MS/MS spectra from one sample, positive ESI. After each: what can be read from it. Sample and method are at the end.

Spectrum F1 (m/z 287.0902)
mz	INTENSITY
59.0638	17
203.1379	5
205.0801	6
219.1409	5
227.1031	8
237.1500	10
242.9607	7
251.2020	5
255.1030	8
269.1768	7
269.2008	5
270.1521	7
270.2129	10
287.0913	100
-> No formula scored well. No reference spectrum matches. Eluted at 0.4 min.

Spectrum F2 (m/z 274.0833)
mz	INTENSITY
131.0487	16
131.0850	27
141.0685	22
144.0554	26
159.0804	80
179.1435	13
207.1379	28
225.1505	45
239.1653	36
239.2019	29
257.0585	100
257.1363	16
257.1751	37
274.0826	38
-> Low-mass fragments fit 144.0554 C8H6N3+, 131.0850 C10H11+. No formula scored well. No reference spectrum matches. Eluted at 0.5 min.

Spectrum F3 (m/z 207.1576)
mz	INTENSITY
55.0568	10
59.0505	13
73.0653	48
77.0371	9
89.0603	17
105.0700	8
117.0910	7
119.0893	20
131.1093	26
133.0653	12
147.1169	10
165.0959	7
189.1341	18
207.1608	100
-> Low-mass fragments fit 117.0910 C6H13O2+. No formula scored well. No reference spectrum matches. Eluted at 0.5 min.

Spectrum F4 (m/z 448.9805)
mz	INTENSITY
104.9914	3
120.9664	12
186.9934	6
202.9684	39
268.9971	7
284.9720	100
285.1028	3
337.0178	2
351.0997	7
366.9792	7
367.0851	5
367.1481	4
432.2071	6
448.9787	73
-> Reads as inorganic or metal-containing ion. Confidence 0.80. Eluted at 0.4 min.

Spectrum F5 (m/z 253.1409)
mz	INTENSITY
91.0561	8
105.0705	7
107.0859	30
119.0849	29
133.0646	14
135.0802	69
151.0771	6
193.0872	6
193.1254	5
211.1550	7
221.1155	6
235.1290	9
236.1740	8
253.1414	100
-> Precursor loses H2O to 235.1290. Low-mass fragments fit 119.0849 C9H11+. No formula scored well. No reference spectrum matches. Eluted at 0.5 min.

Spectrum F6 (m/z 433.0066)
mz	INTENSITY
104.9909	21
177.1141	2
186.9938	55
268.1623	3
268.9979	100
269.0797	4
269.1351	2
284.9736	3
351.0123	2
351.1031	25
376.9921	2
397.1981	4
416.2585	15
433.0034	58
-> Reads as salt cluster ion (C10H15O10Na6+). Confidence 0.83. Eluted at 0.4 min.

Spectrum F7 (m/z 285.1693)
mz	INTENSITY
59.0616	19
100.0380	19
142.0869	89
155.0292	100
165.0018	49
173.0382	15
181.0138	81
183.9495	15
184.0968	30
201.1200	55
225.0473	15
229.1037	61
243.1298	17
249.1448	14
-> No formula scored well. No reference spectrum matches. Eluted at 0.2 min.

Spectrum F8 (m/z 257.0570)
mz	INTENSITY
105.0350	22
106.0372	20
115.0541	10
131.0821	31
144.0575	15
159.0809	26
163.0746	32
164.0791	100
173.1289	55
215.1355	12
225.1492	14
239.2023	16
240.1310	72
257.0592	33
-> Low-mass fragments fit 115.0541 C9H7+. No formula scored well. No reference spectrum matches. Eluted at 0.5 min.

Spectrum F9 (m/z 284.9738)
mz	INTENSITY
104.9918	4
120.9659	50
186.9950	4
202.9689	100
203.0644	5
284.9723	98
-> Reads as inorganic or metal-containing ion. Confidence 0.80. Eluted at 0.4 min.

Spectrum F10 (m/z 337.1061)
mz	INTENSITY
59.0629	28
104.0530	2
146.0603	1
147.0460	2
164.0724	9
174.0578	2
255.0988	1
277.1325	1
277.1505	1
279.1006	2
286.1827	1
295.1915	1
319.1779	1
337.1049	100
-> Ion formula probably C18H18NaO5+. This ion alone may not settle the call. Eluted at 0.5 min.

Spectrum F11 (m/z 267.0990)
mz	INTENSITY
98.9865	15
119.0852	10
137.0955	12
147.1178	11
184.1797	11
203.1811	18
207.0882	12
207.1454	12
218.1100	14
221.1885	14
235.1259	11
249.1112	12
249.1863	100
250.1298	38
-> Low-mass fragments fit 119.0852 C9H11+. No formula scored well. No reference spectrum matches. Eluted at 0.4 min.

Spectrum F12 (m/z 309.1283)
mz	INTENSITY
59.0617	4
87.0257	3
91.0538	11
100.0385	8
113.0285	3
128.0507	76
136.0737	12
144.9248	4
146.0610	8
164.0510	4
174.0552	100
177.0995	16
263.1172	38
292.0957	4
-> Low-mass fragments fit 100.0385 C4H6NO2+, 91.0538 C7H7+. No formula scored well. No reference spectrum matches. Eluted at 0.4 min.

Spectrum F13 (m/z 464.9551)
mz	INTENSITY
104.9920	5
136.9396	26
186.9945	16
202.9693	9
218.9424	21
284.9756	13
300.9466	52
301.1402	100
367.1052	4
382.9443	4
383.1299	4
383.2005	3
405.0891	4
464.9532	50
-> Reads as inorganic or metal-containing ion. Confidence 0.80. Eluted at 0.4 min.

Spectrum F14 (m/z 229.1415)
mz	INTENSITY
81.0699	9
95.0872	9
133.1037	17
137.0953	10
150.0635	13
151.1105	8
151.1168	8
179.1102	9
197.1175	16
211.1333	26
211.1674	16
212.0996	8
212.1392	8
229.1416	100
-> Ion formula probably C10H22NaO4+. This ion alone may not settle the call. Eluted at 0.5 min.

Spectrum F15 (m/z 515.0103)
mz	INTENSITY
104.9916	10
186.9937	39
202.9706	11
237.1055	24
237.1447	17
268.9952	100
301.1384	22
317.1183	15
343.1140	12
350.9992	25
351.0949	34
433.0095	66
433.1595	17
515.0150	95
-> Reads as salt cluster ion (C12H18O12Na7+). A better scan would help confirm this. Confidence 0.86. Eluted at 0.4 min.

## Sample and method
Sample: run type: pooled QC; method: QTOF positive mode
Data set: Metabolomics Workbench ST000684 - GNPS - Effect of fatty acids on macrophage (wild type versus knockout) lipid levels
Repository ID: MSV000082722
